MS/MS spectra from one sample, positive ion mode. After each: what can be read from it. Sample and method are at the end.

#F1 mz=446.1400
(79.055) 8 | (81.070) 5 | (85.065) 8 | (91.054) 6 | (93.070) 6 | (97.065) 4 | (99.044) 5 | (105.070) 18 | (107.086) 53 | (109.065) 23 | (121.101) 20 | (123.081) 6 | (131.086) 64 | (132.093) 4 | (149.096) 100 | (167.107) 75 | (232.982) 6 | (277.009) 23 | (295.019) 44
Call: By mass alone: 167.107 C10H15O2+, 149.096 C10H13O+, 131.086 C10H11+, 123.081 C8H11O+, 121.101 C9H13+, 109.065 C7H9O+, 107.086 C8H11+, 105.070 C8H9+, 93.070 C7H9+, 91.054 C7H7+, 85.065 C5H9O+, 79.055 C6H7+. Formula: undetermined. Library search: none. RT = 9.1 min

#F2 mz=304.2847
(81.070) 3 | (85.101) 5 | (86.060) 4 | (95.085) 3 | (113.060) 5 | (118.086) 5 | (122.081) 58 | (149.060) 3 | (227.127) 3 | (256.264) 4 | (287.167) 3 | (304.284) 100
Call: Ion C17H38NO3+, likely [M+H]+ of C17H37NO3; structure open. RT = 9.1 min.
Possible structures for C17H37NO3 [M+H]+ (probability): N,N-bis(2-hydroxyethyl)tridecan-1-amine oxide, CCCCCCCCCCCCC[N+]([O-])(CCO)CCO, p=0.46; other, p=0.54
Fragment ions: 81.070: C6H9+; 85.101: C6H13+; 86.060: C4H8NO+; 95.085: C7H11+; 113.060: C6H9O2+; 118.086: C5H12NO2+; 122.081: C4H12NO3+; 256.264: C16H34NO+; 304.284: precursor

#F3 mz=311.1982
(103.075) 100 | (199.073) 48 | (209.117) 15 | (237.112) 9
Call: Tentative composition C14H32O5P+. The call may need more than this one scan. RT = 9.3 min.
Fragment ions: 103.075: C5H11O2+; 199.073: C6H16O5P+

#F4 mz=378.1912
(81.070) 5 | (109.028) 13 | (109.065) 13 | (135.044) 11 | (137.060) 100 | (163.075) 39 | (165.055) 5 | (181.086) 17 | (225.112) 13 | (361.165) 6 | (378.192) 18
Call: Tentatively Dibenzo-18-crown-6, c1ccc2c(c1)OCCOCCOc1ccccc1OCCOCCO2 (C20H24O6, [M+NH4]+). Class: Organooxygen compounds. RT = 9.3 min.
Possible structures for C20H24O6 [M+NH4]+ (probability): Dibenzo-18-crown-6, c1ccc2c(c1)OCCOCCOc1ccccc1OCCOCCO2, p=0.68; c1ccc2c(c1)OCCOCCOCCOc1ccccc1OCCO2, p=0.07; other, p=0.25
Fragment ions: 81.070: C6H9+; 109.028: C6H5O2+; 109.065: C7H9O+; 135.044: C8H7O2+; 137.060: C8H9O2+; 163.075: C10H11O2+; 165.055: C9H9O3+; 181.086: C10H13O3+; 225.112: C12H17O4+; 361.165: C20H25O6+; 378.192: precursor

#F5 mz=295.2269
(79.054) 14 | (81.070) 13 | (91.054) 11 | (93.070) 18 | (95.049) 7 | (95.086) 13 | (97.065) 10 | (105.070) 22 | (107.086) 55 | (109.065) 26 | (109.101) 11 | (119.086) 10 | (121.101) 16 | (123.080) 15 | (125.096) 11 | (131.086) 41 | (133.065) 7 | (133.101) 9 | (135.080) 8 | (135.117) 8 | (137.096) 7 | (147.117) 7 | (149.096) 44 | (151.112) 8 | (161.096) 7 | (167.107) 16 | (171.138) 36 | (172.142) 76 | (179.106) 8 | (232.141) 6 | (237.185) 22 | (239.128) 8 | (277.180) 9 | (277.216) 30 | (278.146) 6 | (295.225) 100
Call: Mass differences fit H2O to 277.216. By mass alone: 171.138 C10H19O2+, 167.107 C10H15O2+, 151.112 C10H15O+, 149.096 C10H13O+, 147.117 C11H15+, 137.096 C9H13O+, 135.117 C10H15+, 135.080 C9H11O+, 133.101 C10H13+, 125.096 C8H13O+, 123.080 C8H11O+, 121.101 C9H13+, 119.086 C9H11+, 109.101 C8H13+, 109.065 C7H9O+, 107.086 C8H11+, 105.070 C8H9+, 97.065 C6H9O+, 95.086 C7H11+, 95.049 C6H7O+, 93.070 C7H9+, 91.054 C7H7+, 81.070 C6H9+, 79.054 C6H7+. Formula: undetermined. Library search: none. RT = 9.2 min

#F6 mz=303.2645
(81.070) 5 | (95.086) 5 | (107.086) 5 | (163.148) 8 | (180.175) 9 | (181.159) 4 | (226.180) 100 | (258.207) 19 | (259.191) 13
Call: Tentative composition C16H35N2O3+. RT = 9.2 min.
Fragment ions: 81.070: C6H9+; 95.086: C7H11+; 107.086: C8H11+; 163.148: C12H19+; 226.180: C13H24NO2+; 258.207: C14H28NO3+

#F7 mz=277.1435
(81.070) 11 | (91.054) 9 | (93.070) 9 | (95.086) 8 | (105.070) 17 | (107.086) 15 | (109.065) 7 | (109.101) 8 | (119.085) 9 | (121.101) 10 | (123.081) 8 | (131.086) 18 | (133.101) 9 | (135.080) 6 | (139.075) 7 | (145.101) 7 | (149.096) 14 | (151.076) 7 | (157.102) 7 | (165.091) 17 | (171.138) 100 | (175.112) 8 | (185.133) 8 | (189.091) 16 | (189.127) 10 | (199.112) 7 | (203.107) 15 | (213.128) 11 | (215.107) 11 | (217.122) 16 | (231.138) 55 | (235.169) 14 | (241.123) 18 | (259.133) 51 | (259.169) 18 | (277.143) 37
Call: The ion is C16H21O4+. RT = 9.2 min.
Fragment ions: 81.070: C6H9+; 91.054: C7H7+; 93.070: C7H9+; 95.086: C7H11+; 105.070: C8H9+; 107.086: C8H11+; 109.065: C7H9O+; 109.101: C8H13+; 119.085: C9H11+; 121.101: C9H13+; 123.081: C8H11O+; 131.086: C10H11+; 133.101: C10H13+; 135.080: C9H11O+; 139.075: C8H11O2+; 145.101: C11H13+; 149.096: C10H13O+; 151.076: C9H11O2+; 157.102: C12H13+; 165.091: C10H13O2+; 175.112: C12H15O+; 185.133: C14H17+; 189.091: C12H13O2+; 189.127: C13H17O+; 199.112: C14H15O+; 203.107: C13H15O2+; 213.128: C15H17O+; 215.107: C14H15O2+; 217.122: C14H17O2+; 231.138: C15H19O2+; 241.123: C16H17O2+; 259.133: C16H19O3+; 277.143: precursor

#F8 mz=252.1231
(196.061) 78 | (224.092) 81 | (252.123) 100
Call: Likely CCOC(=O)c1cc(C(=O)OCC)c(C)nc1C (C13H17NO4, [M+H]+). Class: Pyridines and derivatives. RT = 9.1 min.
Possible structures for C13H17NO4 [M+H]+ (probability): CCOC(=O)c1cc(C(=O)OCC)c(C)nc1C, p=0.73; diethyl 2-ethylpyridine-3,5-dicarboxylate, CCOC(=O)c1cnc(CC)c(C(=O)OCC)c1, p=0.08; other, p=0.19
Fragment ions: 196.061: C9H10NO4+; 224.092: C11H14NO4+; 252.123: precursor

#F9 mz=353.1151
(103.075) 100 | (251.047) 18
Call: Ion C17H22O6P+, likely [M+H]+ of C17H21O6P; structure open. Class: Organic phosphoric acids and derivatives. RT = 9.3 min.
Possible structures for C17H21O6P [M+H]+ (probability): COCCOCCOP(=O)(Oc1ccccc1)Oc1ccccc1 (in silico), p=0.18; other, p=0.82
Fragment ions: 103.075: C5H11O2+; 251.047: C12H12O4P+

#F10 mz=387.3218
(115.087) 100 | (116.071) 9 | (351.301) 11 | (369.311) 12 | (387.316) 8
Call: [M+H]+ of C21H42N2O4; a weak lead is 3-hydroxyhexadecanoyl ornithine, CCCCCCCCCCCCCC(O)CC(=O)NC(CCCN)C(=O)O or something close to it. Class: Carboxylic acids and derivatives. RT = 9.3 min.
Fragment ions: 115.087: C5H11N2O+; 116.071: C5H10NO2+; 351.301: C21H39N2O2+; 369.311: C21H41N2O3+

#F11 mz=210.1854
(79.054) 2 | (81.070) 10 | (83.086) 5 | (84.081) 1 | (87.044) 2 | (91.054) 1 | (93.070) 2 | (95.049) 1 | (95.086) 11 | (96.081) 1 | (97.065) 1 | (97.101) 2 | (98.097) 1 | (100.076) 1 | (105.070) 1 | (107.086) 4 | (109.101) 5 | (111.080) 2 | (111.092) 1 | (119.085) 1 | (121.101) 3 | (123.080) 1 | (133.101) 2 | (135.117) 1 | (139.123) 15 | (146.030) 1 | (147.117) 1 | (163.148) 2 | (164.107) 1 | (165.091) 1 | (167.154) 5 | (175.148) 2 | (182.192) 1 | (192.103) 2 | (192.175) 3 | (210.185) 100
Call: The ion is C13H24NO+. RT = 9.2 min.
Fragment ions: 79.054: C6H7+; 81.070: C6H9+; 83.086: C6H11+; 84.081: C5H10N+; 91.054: C7H7+; 93.070: C7H9+; 95.049: C6H7O+; 95.086: C7H11+; 96.081: C6H10N+; 97.065: C6H9O+; 97.101: C7H13+; 98.097: C6H12N+; 100.076: C5H10NO+; 105.070: C8H9+; 107.086: C8H11+; 109.101: C8H13+; 111.080: C7H11O+; 121.101: C9H13+; 123.080: C8H11O+; 133.101: C10H13+; 135.117: C10H15+; 147.117: C11H15+; 163.148: C12H19+; 175.148: C13H19+; 192.175: C13H22N+; 210.185: precursor

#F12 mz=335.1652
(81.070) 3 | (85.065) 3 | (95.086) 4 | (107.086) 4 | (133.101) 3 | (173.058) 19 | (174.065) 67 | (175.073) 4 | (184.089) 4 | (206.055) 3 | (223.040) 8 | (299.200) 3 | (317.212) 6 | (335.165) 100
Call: Ion C17H28NaO3S+, likely [M+Na]+ of C17H28O3S; structure open. RT = 9.3 min.
Fragment ions: 81.070: C6H9+; 85.065: C5H9O+; 95.086: C7H11+; 107.086: C8H11+; 133.101: C10H13+; 173.058: C9H10NaO2+; 174.065: C9H11NaO2+•; 175.073: C9H12NaO2+; 223.040: C9H12NaO3S+; 335.165: precursor

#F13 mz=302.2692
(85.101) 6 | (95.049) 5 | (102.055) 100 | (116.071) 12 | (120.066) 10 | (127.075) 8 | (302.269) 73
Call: Likely CCCCCCCCCCCCCNC(C(=O)O)C(C)O or a close isomer (C17H35NO3, [M+H]+). RT = 9.1 min.
Possible structures for C17H35NO3 [M+H]+ (probability): CCCCCCCCCCCCCNC(C(=O)O)C(C)O, p=0.22; other, p=0.78
Fragment ions: 85.101: C6H13+; 95.049: C6H7O+; 102.055: C4H8NO2+; 116.071: C5H10NO2+; 120.066: C4H10NO3+; 127.075: C7H11O2+; 302.269: precursor

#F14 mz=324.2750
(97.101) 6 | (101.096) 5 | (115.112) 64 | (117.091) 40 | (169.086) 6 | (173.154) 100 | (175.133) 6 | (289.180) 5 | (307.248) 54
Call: Mass differences fit NH3 to 307.248. By mass alone: 117.091 C6H13O2+, 115.112 C7H15O+, 97.101 C7H13+. Formula: undetermined. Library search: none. RT = 9.2 min

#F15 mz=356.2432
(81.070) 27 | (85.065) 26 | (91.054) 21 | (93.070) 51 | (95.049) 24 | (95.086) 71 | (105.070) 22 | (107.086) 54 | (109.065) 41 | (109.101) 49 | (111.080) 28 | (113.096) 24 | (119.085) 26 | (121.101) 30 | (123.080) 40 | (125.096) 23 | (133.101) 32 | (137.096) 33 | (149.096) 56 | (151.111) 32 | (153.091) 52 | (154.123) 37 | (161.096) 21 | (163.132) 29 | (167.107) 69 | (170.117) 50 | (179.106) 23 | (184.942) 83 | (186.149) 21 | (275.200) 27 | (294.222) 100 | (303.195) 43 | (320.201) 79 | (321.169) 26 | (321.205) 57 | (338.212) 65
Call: The ion is C19H34NO5+. This scan alone may not settle the call. RT = 9.2 min.
Fragment ions: 81.070: C6H9+; 85.065: C5H9O+; 91.054: C7H7+; 93.070: C7H9+; 95.049: C6H7O+; 95.086: C7H11+; 105.070: C8H9+; 107.086: C8H11+; 109.065: C7H9O+; 109.101: C8H13+; 111.080: C7H11O+; 113.096: C7H13O+; 119.085: C9H11+; 121.101: C9H13+; 123.080: C8H11O+; 125.096: C8H13O+; 133.101: C10H13+; 137.096: C9H13O+; 149.096: C10H13O+; 151.111: C10H15O+; 153.091: C9H13O2+; 154.123: C9H16NO+; 161.096: C11H13O+; 163.132: C8H19O3+; 167.107: C10H15O2+; 170.117: C9H16NO2+; 186.149: C10H20NO2+; 275.200: C18H27O2+; 303.195: C19H27O3+; 321.205: C19H29O4+

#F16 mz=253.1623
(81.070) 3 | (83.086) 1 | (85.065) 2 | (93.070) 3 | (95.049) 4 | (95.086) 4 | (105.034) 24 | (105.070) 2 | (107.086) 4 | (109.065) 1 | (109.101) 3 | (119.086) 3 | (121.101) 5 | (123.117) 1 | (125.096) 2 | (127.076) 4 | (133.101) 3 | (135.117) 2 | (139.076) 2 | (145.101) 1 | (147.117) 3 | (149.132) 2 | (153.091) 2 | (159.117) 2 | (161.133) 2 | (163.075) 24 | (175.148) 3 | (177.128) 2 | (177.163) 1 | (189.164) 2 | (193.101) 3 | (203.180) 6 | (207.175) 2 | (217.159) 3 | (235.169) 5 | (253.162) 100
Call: By mass alone: 161.133 C12H17+, 149.132 C11H17+, 147.117 C11H15+, 135.117 C10H15+, 133.101 C10H13+, 125.096 C8H13O+, 123.117 C9H15+, 121.101 C9H13+, 119.086 C9H11+, 109.101 C8H13+, 109.065 C7H9O+, 107.086 C8H11+, 105.070 C8H9+, 95.086 C7H11+, 95.049 C6H7O+, 93.070 C7H9+, 85.065 C5H9O+, 83.086 C6H11+, 81.070 C6H9+. Formula: undetermined. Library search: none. RT = 9.3 min

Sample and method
Source given for the study: environmental samples
Acquired on: Q Exactive
Study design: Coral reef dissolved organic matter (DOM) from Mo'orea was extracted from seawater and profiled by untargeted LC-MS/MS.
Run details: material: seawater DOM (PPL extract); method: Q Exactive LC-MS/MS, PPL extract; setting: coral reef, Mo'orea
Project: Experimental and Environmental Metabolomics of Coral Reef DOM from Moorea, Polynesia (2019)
